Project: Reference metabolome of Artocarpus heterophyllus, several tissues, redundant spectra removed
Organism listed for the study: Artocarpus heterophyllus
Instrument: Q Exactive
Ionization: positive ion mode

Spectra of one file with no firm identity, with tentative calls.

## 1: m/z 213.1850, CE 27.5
55.0552(139) = C4H7+ (loss of C9H18O2),67.0551(479) = C5H7+ (loss of C8H18O2),69.0707(207) = C5H9+ (loss of C8H16O2),71.0499(400) = C4H7O+ (loss of C9H18O),79.0550(130) = C6H7+ (loss of C7H18O2),81.0706(582) = C6H9+ (loss of C7H16O2),83.0862(105) = C6H11+ (loss of C7H14O2),93.0704(212) = C7H9+ (loss of C6H16O2),95.0861(239) = C7H11+ (loss of C6H14O2),99.0810(67) = C6H11O+ (loss of C7H14O),107.0860(280) = C8H11+ (loss of C5H14O2),109.1016(999) = C8H13+ (loss of C5H12O2),121.1015(370),123.1173(94) = C9H15+ (loss of C4H10O2),129.0701(89),135.1169(118) = C10H15+ (loss of C3H10O2),137.1326(71) = C10H17+ (loss of C3H8O2),153.1275(109) = C10H17O+ (loss of C3H8O),177.1640(246) = C13H21+ (loss of 2 H2O),185.0968(69),195.1744(230) = C13H23O+ (loss of H2O),213.1853(78) = C13H25O2+ precursor
Interpretation: Ion C13H25O2+, likely [M+H]+ of C13H24O2; structure open.

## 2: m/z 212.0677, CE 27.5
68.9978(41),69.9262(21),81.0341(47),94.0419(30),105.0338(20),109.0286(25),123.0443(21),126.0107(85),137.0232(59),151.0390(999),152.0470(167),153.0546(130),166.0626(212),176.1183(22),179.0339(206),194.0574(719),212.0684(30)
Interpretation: Losses from the precursor: H2O to 194.0574, CH2O2 to 166.0626, C2H4O2 to 152.0470. Low-mass fragments fit 153.0546 C8H9O3+, 151.0390 C8H7O3+, 137.0232 C7H5O3+.

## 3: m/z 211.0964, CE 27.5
81.0706(24),91.0548(63) = C7H7+ (loss of C4H8O4),95.0497(23),105.0702(27),109.0654(30),119.0495(46) = C8H7O+ (loss of C3H8O3),122.0365(66),126.0108(50),133.0285(147) = C8H5O2+ (loss of C3H10O2),137.0598(999) = C8H9O2+ (loss of C3H6O2),147.0443(68) = C9H7O2+ (loss of C2H8O2),151.0390(101) = C8H7O3+ (loss of C3H8O),151.0754(41) = C9H11O2+ (loss of C2H4O2),153.0549(31),165.0549(34),167.0706(27),169.0496(58) = C8H9O4+ (loss of C3H6),179.0702(47) = C10H11O3+ (loss of CH4O),193.0497(80),194.0576(53),205.9883(29),211.0967(41) = C11H15O4+ precursor
Interpretation: Ion C11H15O4+, likely [M+H]+ of C11H14O4; structure open.
Chance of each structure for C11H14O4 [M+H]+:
COC(=O)CCc1ccc(O)c(OC)c1: 49%
other: 51%

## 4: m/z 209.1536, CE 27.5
67.0551(115) = C5H7+ (loss of C8H14O2),79.0549(153) = C6H7+ (loss of C7H14O2),81.0706(177) = C6H9+ (loss of C7H12O2),83.0499(104) = C5H7O+ (loss of C8H14O),91.0548(159) = C7H7+ (loss of C6H14O2),93.0705(171) = C7H9+ (loss of C6H12O2),95.0497(284) = C6H7O+ (loss of C7H14O),95.0862(100) = C7H11+ (loss of C6H10O2),97.0654(269) = C6H9O+ (loss of C7H12O),105.0702(114) = C8H9+ (loss of C5H12O2),107.0860(243) = C8H11+ (loss of C5H10O2),109.0652(999) = C7H9O+ (loss of C6H12O),109.1015(94) = C8H13+ (loss of C5H8O2),121.0650(138) = C8H9O+ (loss of C5H12O),121.1015(131) = C9H13+ (loss of C4H8O2),125.0963(134) = C8H13O+ (loss of C5H8O),133.1013(154) = C10H13+ (loss of C3H8O2),135.0805(129) = C9H11O+ (loss of C4H10O),149.0601(131),153.0911(307) = C9H13O2+ (loss of C4H8),191.1431(355) = C13H19O+ (loss of H2O),209.1537(418) = C13H21O2+ precursor
Interpretation: Tentative composition C13H21O2+. This spectrum alone may not be enough to confirm it.

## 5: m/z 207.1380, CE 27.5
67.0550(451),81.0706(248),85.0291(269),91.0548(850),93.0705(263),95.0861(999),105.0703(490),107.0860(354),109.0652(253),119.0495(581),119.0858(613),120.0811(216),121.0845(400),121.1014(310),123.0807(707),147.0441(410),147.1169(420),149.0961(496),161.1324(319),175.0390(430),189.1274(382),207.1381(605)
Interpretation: Candidate ion formulas, none certain: C13H19O2+ (score 0.92, explains 77%). Under C13H19O2+: fragment formulas: 189.1274 C13H17O+, 161.1324 C12H17+, 149.0961 C10H13O+, 147.1169 C11H15+, 123.0807 C8H11O+, 121.1014 C9H13+, 119.0858 C9H11+, 119.0495 C8H7O+, 109.0652 C7H9O+, 107.0860 C8H11+, 105.0703 C8H9+, 95.0861 C7H11+, 93.0705 C7H9+, 91.0548 C7H7+, 85.0291 C4H5O2+, 81.0706 C6H9+, 67.0550 C5H7+. Losses from the precursor: H2O to 189.1274, CH2O2 to 161.1324, C2H4O2 to 147.1169.

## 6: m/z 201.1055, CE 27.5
57.0707(999) = C4H9+ (loss of C5H8N2OS),59.9911(127) = CH2NS+ (loss of C8H15NO),86.0607(119) = C4H8NO+ (loss of C5H9NS),116.0532(37),145.0431(24)
Interpretation: Ion C9H17N2OS+, likely [M+H]+ of C9H16N2OS; structure open.

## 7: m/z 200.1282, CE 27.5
56.9656(105),57.0344(157) = C3H5O+ (loss of C7H13NO2),69.0343(84) = C4H5O+ (loss of C6H13NO2),69.0707(116) = C5H9+ (loss of C5H9NO3),70.0659(232) = C4H8N+ (loss of C6H10O3),81.0706(126) = C6H9+ (loss of C4H9NO3),84.0450(144) = C4H6NO+ (loss of C6H12O2),86.0607(301) = C4H8NO+ (loss of C6H10O2),87.0447(437) = C4H7O2+ (loss of C6H11NO),97.0653(290) = C6H9O+ (loss of C4H9NO2),98.9759(101),99.0810(115) = C6H11O+ (loss of C4H7NO2),100.0762(492) = C5H10NO+ (loss of C5H8O2),114.0917(180) = C6H12NO+ (loss of C4H6O2),116.9862(109),128.0708(999) = C6H10NO2+ (loss of C4H8O),134.9967(116),136.0757(90) = C8H10NO+ (loss of C2H8O2),137.0599(165) = C8H9O2+ (loss of C2H9NO),140.0707(96) = C7H10NO2+ (loss of C3H8O),154.0863(115) = C8H12NO2+ (loss of C2H6O),200.1281(294) = C10H18NO3+ precursor
Interpretation: Ion C10H18NO3+, likely [M+H]+ of C10H17NO3; structure open.

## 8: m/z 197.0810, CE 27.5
55.0187(22),65.0394(30),67.0551(36),73.0292(178) = C3H5O2+ (loss of C7H8O2),91.0548(41) = C7H7+ (loss of C3H6O4),95.0497(37),108.0210(26),110.0368(23),111.0444(31),113.0825(26),125.0600(120) = C7H9O2+ (loss of C3H4O2),133.1013(23),137.0598(31),141.0549(53) = C7H9O3+ (loss of C3H4O),149.0598(32),150.9690(71),151.0391(999) = C8H7O3+ (loss of C2H6O),151.0743(36),173.9850(43),179.0705(152) = C10H11O3+ (loss of H2O),179.1059(29),197.0809(36) = C10H13O4+ precursor
Interpretation: [M+H]+ of C10H12O4; best candidate, uncertain: beta-Hydroxypropiovanillone, COc1cc(C(=O)CCO)ccc1O. Class: Organooxygen compounds.
Chance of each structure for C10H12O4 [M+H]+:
beta-Hydroxypropiovanillone, COc1cc(C(=O)CCO)ccc1O: 62%
other: 38%

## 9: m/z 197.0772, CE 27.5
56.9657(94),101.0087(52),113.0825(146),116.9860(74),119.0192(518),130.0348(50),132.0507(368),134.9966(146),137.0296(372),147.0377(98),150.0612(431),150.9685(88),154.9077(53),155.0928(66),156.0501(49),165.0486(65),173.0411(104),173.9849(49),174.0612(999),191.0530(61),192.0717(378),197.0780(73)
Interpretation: Low-mass fragments fit 113.0825 C4H9N4+.

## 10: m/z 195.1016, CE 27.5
65.0394(52) = C5H5+ (loss of C6H10O3),79.0549(61) = C6H7+ (loss of C5H8O3),91.0548(55) = C7H7+ (loss of C4H8O3),93.0340(65) = C6H5O+ (loss of C5H10O2),95.0498(27),95.0861(22),103.0546(249) = C8H7+ (loss of C3H8O3),105.0702(91) = C8H9+ (loss of C3H6O3),107.0495(310) = C7H7O+ (loss of C4H8O2),111.0443(63) = C6H7O2+ (loss of C5H8O),115.0545(39),120.0570(23),124.0521(21),131.0494(35),135.0806(171) = C9H11O+ (loss of C2H4O2),137.1325(26),139.0390(290) = C7H7O3+ (loss of C4H8),153.0220(28),154.0624(999) = C8H10O3+•,163.0753(237) = C10H11O2+ (loss of CH4O),167.0703(45) = C9H11O3+ (loss of C2H4),195.1017(53) = C11H15O3+ precursor
Interpretation: Ion formula C11H15O3+; adduct and structure open. Class: Phenols.

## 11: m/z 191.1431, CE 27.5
69.0343(174) = C4H5O+ (loss of C9H14),69.0707(139) = C5H9+ (loss of C8H10O),79.0549(197) = C6H7+ (loss of C7H12O),81.0706(151) = C6H9+ (loss of C7H10O),91.0548(275) = C7H7+ (loss of C6H12O),93.0705(259) = C7H9+ (loss of C6H10O),95.0861(180) = C7H11+ (loss of C6H8O),105.0703(394) = C8H9+ (loss of C5H10O),107.0859(470) = C8H11+ (loss of C5H8O),119.0859(213) = C9H11+ (loss of C4H8O),121.0650(149) = C8H9O+ (loss of C5H10),121.1014(317) = C9H13+ (loss of C4H6O),131.0857(362) = C10H11+ (loss of C3H8O),133.1013(458) = C10H13+ (loss of C3H6O),135.0806(249) = C9H11O+ (loss of C4H8),145.1013(273) = C11H13+ (loss of C2H6O),149.0962(224) = C10H13O+ (loss of C3H6),149.1326(175) = C11H17+ (loss of C2H2O),158.1091(160) = C12H14+•,160.0507(976),173.1327(455) = C13H17+ (loss of H2O),191.1431(999) = C13H19O+ precursor
Interpretation: Ion formula C13H19O+; adduct and structure open.
Chance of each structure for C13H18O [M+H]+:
4-(6,6-dimethyl-2-bicyclo[3.1.1]hept-2-enyl)but-3-en-2-one, CC(=O)C=CC1=CCC2CC1C2(C)C: 8%
4-[(E)-but-2-enylidene]-3,5,5-trimethylcyclohex-2-en-1-one, CC=CC=C1C(C)=CC(=O)CC1(C)C: 4%
other: 88%

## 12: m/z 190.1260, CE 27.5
57.0708(316) = C4H9+ (loss of C5H11NOS),59.9911(61) = CH2NS+ (loss of C8H18O),67.0549(20),78.0015(505) = CH4NOS+ (loss of C8H16),79.0549(61) = C6H7+ (loss of C3H13NOS),86.0971(112) = C5H12N+ (loss of C4H8OS),91.0547(38) = C7H7+ (loss of C2H13NOS),93.0703(16),95.0496(23) = C6H7O+ (loss of C3H13NS),103.0546(15),105.0704(22),107.0494(55),117.0697(17),131.0490(15),131.0854(17),134.0635(566) = C5H12NOS+ (loss of C4H8),135.0442(436),146.0602(22),148.0783(32),173.0963(23),174.0554(25),190.1260(999) = C9H20NOS+ precursor
Interpretation: Ion C9H20NOS+, likely [M+H]+ of C9H19NOS; structure open.

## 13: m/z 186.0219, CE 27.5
68.0502(40) = C4H6N+ (loss of C3H2O3S),69.0341(22) = C4H5O+ (loss of C3H3NO2S),70.9957(43) = C3H3S+ (loss of C4H5NO3),84.0449(20) = C4H6NO+ (loss of C3H2O2S),85.0113(25) = C4H5S+ (loss of C3H3NO3),85.0291(46) = C4H5O2+ (loss of C3H3NOS),89.0391(31) = C7H5+ (loss of H3NO3S),98.0605(19) = C5H8NO+ (loss of C2O2S),112.0217(20) = C5H6NS+ (loss of C2H2O3),113.0059(40) = C5H5OS+ (loss of C2H3NO2),114.0553(63) = C5H8NO2+ (loss of C2OS),117.0337(31),121.0078(23),124.0216(22) = C6H6NS+ (loss of CH2O3),126.0553(36) = C6H8NO2+ (loss of COS),139.0181(70),140.0163(21) = C6H6NOS+ (loss of CH2O2),145.0283(21),158.0600(31),163.0181(42),181.0285(134),186.0220(999) = C7H8NO3S+ precursor
Interpretation: Tentative composition C7H8NO3S+. This spectrum alone may not be enough to confirm it.
Chance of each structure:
O=C(O)CCC(=O)NC(CS)C(=O)O as [M+H-2H2O]+ (in silico): 12%
2-(2,5-dioxopyrrolidin-1-yl)-3-sulfanylpropanoic acid, O=C(O)C(CS)N1C(=O)CCC1=O as [M+H-H2O]+: 3%
other: 85%

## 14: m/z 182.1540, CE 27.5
55.0551(148) = C4H7+ (loss of C7H13NO),58.0296(519) = C2H4NO+ (loss of C9H16),67.0551(339) = C5H7+ (loss of C6H13NO),69.0707(918) = C5H9+ (loss of C6H11NO),79.0549(116) = C6H7+ (loss of C5H13NO),81.0706(305) = C6H9+ (loss of C5H11NO),83.0861(94) = C6H11+ (loss of C5H9NO),84.0814(144) = C5H10N+ (loss of C6H10O),93.0705(178) = C7H9+ (loss of C4H11NO),95.0860(119) = C7H11+ (loss of C4H9NO),105.0703(236) = C8H9+ (loss of C3H11NO),107.0860(278) = C8H11+ (loss of C3H9NO),109.1015(678) = C8H13+ (loss of C3H7NO),114.0916(184) = C6H12NO+ (loss of C5H8),123.1171(115) = C9H15+ (loss of C2H5NO),126.0915(148) = C7H12NO+ (loss of C4H8),133.1013(374) = C10H13+ (loss of CH7NO),135.1169(283) = C10H15+ (loss of CH5NO),138.1278(321) = C9H16N+ (loss of C2H4O),151.1117(122) = C10H15O+ (loss of CH5N),153.1275(169) = C10H17O+ (loss of CH3N),182.1540(999) = C11H20NO+ precursor
Interpretation: Ion C11H20NO+, likely [M+H]+ of C11H19NO; structure open.

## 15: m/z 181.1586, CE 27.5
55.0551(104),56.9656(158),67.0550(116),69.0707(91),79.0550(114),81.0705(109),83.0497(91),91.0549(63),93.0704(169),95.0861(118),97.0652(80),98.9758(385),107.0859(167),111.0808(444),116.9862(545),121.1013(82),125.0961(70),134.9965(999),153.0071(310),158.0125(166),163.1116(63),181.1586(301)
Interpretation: Ion formula C12H21O+; adduct and structure open. Some main peaks are unassigned, so the spectrum may be mixed.

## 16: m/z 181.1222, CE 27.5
55.0551(200) = C4H7+ (loss of C7H10O2),56.9657(154),67.0550(265) = C5H7+ (loss of C6H10O2),79.0549(515) = C6H7+ (loss of C5H10O2),81.0705(267) = C6H9+ (loss of C5H8O2),91.0548(261) = C7H7+ (loss of C4H10O2),93.0704(664) = C7H9+ (loss of C4H8O2),95.0861(465) = C7H11+ (loss of C4H6O2),98.9758(320),105.0702(212) = C8H9+ (loss of C3H8O2),107.0496(172) = C7H7O+ (loss of C4H10O),107.0859(394) = C8H11+ (loss of C3H6O2),116.9862(534),121.0650(194) = C8H9O+ (loss of C3H8O),121.1014(265) = C9H13+ (loss of C2H4O2),134.9966(999),135.1169(376) = C10H15+ (loss of CH2O2),145.1012(257) = C11H13+ (loss of 2 H2O),153.0070(246),163.0754(334),163.1117(460) = C11H15O+ (loss of H2O),181.1221(186) = C11H17O2+ precursor
Interpretation: Ion C11H17O2+, likely [M+H]+ of C11H16O2; structure open.
Chance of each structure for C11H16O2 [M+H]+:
Dihydroactinidiolide, CC1(C)CCCC2(C)OC(=O)C=C12: 9%
4-(4-methylpent-3-enyl)-2,3-dihydropyran-6-one, CC(C)=CCCC1=CC(=O)OCC1: 7%
3-hexyl-5-methylidenefuran-2-one, C=C1C=C(CCCCCC)C(=O)O1: 5%
other: 79%

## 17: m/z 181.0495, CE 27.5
56.9657(127),65.0394(127) = C5H5+ (loss of C4H4O4),67.0550(87) = C5H7+ (loss of C4H2O4),79.0549(145) = C6H7+ (loss of C3H2O4),83.0498(98) = C5H7O+ (loss of C4H2O3),93.0340(150) = C6H5O+ (loss of C3H4O3),93.0704(99) = C7H9+ (loss of C2O4),95.0497(146) = C6H7O+ (loss of C3H2O3),98.9758(271),107.0860(85),110.0366(114) = C6H6O2+•,116.9862(433),121.0286(158) = C7H5O2+ (loss of C2H4O2),121.1016(85),125.0599(145) = C7H9O2+ (loss of C2O2),134.9966(778),138.0312(122) = C7H6O3+•,151.0391(107) = C8H7O3+ (loss of CH2O),153.0071(218),153.0546(825) = C8H9O3+ (loss of CO),158.0125(97),181.0495(999) = C9H9O4+ precursor
Interpretation: Tentative composition C9H9O4+.

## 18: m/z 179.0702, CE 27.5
65.0393(23),67.0549(22),81.0705(27),91.0548(336) = C7H7+ (loss of C3H4O3),95.0859(24),119.0493(999) = C8H7O+ (loss of C2H4O2),120.0525(27),123.0442(32),133.0282(28),147.0440(984) = C9H7O2+ (loss of CH4O),148.0475(31),179.0703(565) = C10H11O3+ precursor
Interpretation: [M+H]+ of C10H10O3; best candidate, uncertain: Methyl 4-hydroxycinnamate, COC(=O)C=Cc1ccc(O)cc1.
Chance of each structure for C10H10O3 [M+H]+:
Methyl 4-hydroxycinnamate, COC(=O)C=Cc1ccc(O)cc1: 68%
other: 32%

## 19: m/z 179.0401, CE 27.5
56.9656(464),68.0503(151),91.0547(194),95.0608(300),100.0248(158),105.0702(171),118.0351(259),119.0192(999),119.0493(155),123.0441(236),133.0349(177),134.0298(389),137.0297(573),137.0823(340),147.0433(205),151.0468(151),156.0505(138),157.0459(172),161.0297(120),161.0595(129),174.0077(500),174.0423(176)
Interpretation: Losses from the precursor: H2O to 161.0297, C2H2O to 137.0297, CH2O2 to 133.0349, C2H4O2 to 119.0192. Low-mass fragments fit 105.0702 C8H9+.

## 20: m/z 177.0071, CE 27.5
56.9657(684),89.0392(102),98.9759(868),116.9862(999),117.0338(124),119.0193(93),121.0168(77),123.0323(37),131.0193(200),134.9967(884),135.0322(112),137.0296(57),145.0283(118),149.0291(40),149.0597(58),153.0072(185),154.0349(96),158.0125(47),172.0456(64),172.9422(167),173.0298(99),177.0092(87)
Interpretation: Reads as calcium adduct ion (CaC4H9O5+).

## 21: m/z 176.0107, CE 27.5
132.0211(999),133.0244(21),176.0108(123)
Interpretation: Candidate ion formulas, none certain: C6H7ClNO3+ (score 0.25, explains 67%). Losses from the precursor: CO2 to 132.0211.

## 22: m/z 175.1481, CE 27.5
55.0550(76) = C4H7+ (loss of C9H12),67.0551(197) = C5H7+ (loss of C8H12),69.0707(61) = C5H9+ (loss of C8H10),79.0549(265) = C6H7+ (loss of C7H12),81.0705(418) = C6H9+ (loss of C7H10),91.0548(506) = C7H7+ (loss of C6H12),93.0704(404) = C7H9+ (loss of C6H10),95.0496(44),95.0860(345) = C7H11+ (loss of C6H8),98.9846(842),105.0703(422) = C8H9+ (loss of C5H10),107.0859(145) = C8H11+ (loss of C5H8),109.1014(27),116.9952(47),119.0858(583) = C9H11+ (loss of C4H8),121.1015(63) = C9H13+ (loss of C4H6),131.0857(68) = C10H11+ (loss of C3H8),133.1013(534) = C10H13+ (loss of C3H6),145.1013(36) = C11H13+ (loss of C2H6),147.1169(192) = C11H15+ (loss of C2H4),157.1012(36),175.1482(999) = C13H19+ precursor
Interpretation: Ion formula C13H19+; adduct and structure open.
Chance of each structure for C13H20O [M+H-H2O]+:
Ionone, CC(=O)C=CC1C(C)=CCCC1(C)C: 10%
2,4,7-Tridecatrienal, CCCCCC=CCC=CC=CC=O: 6%
CCC=CC=CC=CC=CC(O)CC (in silico): 4%
6-prop-1-en-2-yl-2,3,4,4a,5,6,7,8-octahydronaphthalen-2-ol, C=C(C)C1CCC2=CC(O)CCC2C1: 4%
C=CC=CCC(O)C=CC=CCCC (in silico): 3%
other: 73%
